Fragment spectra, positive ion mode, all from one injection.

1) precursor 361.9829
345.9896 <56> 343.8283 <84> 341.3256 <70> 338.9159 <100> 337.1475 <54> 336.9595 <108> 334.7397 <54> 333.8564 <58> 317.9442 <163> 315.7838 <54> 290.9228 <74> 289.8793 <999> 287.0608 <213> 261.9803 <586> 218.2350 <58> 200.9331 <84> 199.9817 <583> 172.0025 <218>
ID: Likely inorganic or metal-containing ion. (p = 0.65). tR 18.5 min.

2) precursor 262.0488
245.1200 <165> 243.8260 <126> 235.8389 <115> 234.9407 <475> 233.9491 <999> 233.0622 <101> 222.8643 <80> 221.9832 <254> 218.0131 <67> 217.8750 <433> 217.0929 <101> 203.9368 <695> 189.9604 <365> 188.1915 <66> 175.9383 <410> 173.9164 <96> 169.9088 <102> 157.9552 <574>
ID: Likely inorganic or metal-containing ion. (p = 0.65). tR 3.3 min.

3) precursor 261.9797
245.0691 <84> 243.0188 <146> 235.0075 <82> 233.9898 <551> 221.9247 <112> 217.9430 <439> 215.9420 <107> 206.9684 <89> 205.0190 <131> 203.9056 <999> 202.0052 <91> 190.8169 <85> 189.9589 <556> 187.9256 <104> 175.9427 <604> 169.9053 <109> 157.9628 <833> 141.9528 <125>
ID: Likely inorganic or metal-containing ion. (p = 0.65). tR 4.0 min.

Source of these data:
Organism: Fungi
Acquired on: amaZon X
Preparation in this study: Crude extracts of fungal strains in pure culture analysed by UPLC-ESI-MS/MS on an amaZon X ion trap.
Setting: root endosphere isolate
Material: crude extract of pure fungal culture
Method: UPLC-ESI-MS/MS, amaZon X
Study: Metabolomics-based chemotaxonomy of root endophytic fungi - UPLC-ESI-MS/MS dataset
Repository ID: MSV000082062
